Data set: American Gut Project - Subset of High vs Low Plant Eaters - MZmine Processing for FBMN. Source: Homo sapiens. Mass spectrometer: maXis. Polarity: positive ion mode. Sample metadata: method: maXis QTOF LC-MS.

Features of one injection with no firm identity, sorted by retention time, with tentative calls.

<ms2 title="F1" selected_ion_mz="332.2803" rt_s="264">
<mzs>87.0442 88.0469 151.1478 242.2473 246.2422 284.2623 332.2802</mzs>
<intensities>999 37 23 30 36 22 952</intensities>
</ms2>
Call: Ion formula probably C18H38NO4+. Confidence 0.65.

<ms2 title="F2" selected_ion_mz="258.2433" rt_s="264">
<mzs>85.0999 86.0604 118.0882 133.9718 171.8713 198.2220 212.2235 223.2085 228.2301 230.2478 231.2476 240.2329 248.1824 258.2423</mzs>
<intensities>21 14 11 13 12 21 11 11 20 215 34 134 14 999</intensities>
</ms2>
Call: Neutral losses: H2O to 240.2329, CO to 230.2478, C2H4O2 to 198.2220. Ion formula probably C15H32NO2+. This scan alone may not settle the call. Confidence 0.84.

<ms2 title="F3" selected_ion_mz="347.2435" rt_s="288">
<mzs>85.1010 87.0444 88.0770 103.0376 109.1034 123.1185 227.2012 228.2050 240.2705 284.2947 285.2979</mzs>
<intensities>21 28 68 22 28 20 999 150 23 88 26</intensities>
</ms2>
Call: Formula candidates: C18H35O6+ 0.23. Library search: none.

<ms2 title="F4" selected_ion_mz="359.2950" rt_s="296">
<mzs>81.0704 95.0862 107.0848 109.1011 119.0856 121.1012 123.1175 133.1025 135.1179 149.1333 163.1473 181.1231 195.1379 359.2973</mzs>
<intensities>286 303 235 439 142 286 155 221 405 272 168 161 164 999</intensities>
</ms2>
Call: Fragments with one fitting formula: 121.1012 C9H13+, 109.1011 C8H13+, 81.0704 C6H9+. No confident formula. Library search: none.

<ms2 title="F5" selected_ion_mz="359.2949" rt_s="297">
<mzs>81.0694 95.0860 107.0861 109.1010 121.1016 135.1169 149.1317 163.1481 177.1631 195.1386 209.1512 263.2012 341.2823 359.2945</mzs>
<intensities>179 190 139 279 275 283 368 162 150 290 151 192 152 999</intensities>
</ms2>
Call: [M+H-H2O]+ of C24H40O3; best candidate, uncertain: Lithocholic acid, CC(CCC(=O)O)C1CCC2C3CCC4CC(O)CCC4(C)C3CCC12C. Likely class: Steroids and steroid derivatives. Confidence 0.58.
Ranked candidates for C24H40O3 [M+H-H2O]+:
- Lithocholic acid, CC(CCC(=O)O)C1CCC2C3CCC4CC(O)CCC4(C)C3CCC12C (58%)
- CC(CCC(=O)O)C1CCC2C3CCC4CCCC(O)C4(C)C3CCC12C (4%)
- 7alpha-Hydroxy-5beta-cholan-24-oic Acid, CC(CCC(=O)O)C1CCC2C3C(O)CC4CCCCC4(C)C3CCC12C (3%)
- something else (35%)

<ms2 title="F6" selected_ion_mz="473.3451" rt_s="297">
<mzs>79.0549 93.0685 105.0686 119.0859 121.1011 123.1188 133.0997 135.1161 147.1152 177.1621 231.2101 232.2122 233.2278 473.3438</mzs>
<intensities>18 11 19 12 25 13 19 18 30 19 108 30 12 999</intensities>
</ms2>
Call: Tentatively Hexaethylene glycol monododecyl ether, CCCCCCCCCCCCOCCOCCOCCOCCOCCOCCO or a related isomer (C24H50O7, [M+Na]+). This ion alone may not settle the call. Confidence 0.52.

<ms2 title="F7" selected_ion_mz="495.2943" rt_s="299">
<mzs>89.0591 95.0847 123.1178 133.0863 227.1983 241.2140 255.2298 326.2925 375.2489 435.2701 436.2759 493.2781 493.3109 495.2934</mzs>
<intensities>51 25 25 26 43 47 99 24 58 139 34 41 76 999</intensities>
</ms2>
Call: Ion formula probably C25H44NaO8+. This scan alone may not settle the call.

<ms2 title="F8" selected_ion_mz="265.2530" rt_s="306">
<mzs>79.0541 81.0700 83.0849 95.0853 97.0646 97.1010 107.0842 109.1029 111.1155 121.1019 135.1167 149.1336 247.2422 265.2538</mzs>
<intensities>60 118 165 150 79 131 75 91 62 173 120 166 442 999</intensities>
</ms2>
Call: Neutral losses: H2O to 247.2422. Composition C18H33O+; not identified further. Likely class: Fatty Acyls. Confidence 1.00.

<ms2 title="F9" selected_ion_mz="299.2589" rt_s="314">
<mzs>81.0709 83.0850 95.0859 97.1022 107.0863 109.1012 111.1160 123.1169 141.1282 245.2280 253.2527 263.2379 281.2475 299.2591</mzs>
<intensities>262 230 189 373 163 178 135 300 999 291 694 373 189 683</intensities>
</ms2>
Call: Neutral losses: H2O to 281.2475, 2 H2O to 263.2379, CH2O2 to 253.2527, 3 H2O to 245.2280. C18H35O3+; most likely C18H34O3 as [M+H]+. No structure assigned. Likely class: Fatty Acyls. Confidence 0.88.
Ranked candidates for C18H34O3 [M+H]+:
- 10-Oxooctadecanoic acid, CCCCCCCCC(=O)CCCCCCCCC(=O)O (26%)
- FA 18:1+1O, CCCCCCCCC1OC1CCCCCCCC(=O)O (5%)
- something else (69%)

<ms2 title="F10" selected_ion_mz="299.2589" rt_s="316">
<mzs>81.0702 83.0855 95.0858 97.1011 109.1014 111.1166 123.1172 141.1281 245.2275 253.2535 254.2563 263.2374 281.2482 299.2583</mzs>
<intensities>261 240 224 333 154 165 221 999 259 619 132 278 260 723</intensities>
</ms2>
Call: Neutral losses: H2O to 281.2482, 2 H2O to 263.2374, CH2O2 to 253.2535, 3 H2O to 245.2275. C18H35O3+; most likely C18H34O3 as [M+H]+. No structure assigned. Likely class: Fatty Acyls. Confidence 0.89.
Ranked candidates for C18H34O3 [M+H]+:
- 10-Oxooctadecanoic acid, CCCCCCCCC(=O)CCCCCCCCC(=O)O (26%)
- FA 18:1+1O, CCCCCCCCC1OC1CCCCCCCC(=O)O (5%)
- something else (69%)

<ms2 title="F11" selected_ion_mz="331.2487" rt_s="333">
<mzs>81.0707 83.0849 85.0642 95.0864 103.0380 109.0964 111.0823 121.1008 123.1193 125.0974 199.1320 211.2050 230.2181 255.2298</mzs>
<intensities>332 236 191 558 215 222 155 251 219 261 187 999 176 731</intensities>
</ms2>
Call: Ion formula probably C18H35O5+.

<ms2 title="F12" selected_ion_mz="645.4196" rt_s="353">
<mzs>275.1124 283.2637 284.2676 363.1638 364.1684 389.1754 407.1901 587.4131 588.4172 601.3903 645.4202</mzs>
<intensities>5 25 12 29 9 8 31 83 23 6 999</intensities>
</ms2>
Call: [M+Na]+ of C32H62O11; probably CCCCCCCCCCCCCCCC(=O)OCCOCCOCCOCCOCCOCCOCCOCC(=O)O or a near isomer. Likely class: Carboxylic acids and derivatives. Confidence 0.74.
Ranked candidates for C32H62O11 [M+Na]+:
- CCCCCCCCCCCCCCCC(=O)OCCOCCOCCOCCOCCOCCOCCOCC(=O)O (74%)
- something else (26%)

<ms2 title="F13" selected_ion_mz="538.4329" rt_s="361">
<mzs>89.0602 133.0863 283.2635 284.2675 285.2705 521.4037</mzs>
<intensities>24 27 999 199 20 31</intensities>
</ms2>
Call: [M+NH4]+ of C28H56O8; probably CCCCCCCCCCCCCCCC(=O)OCCOCCOCCOCCOCCOCCO or a near isomer. Confidence 0.72.
Ranked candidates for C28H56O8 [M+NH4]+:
- CCCCCCCCCCCCCCCC(=O)OCCOCCOCCOCCOCCOCCO (72%)
- something else (28%)

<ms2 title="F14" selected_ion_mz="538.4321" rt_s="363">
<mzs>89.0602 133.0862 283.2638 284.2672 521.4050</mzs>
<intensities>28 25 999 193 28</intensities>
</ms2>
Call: [M+NH4]+ of C28H56O8; probably CCCCCCCCCCCCCCCC(=O)OCCOCCOCCOCCOCCOCCO or a near isomer. Likely class: Fatty Acyls. Confidence 0.72.
Ranked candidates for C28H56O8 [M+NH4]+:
- CCCCCCCCCCCCCCCC(=O)OCCOCCOCCOCCOCCOCCO (72%)
- something else (28%)

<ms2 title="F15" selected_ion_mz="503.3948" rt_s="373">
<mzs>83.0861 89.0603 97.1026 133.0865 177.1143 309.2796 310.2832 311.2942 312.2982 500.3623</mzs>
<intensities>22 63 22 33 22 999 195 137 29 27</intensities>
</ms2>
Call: C28H55O7+; most likely C28H54O7 as [M+H]+. No structure assigned. Likely class: Fatty Acyls. Confidence 0.81.
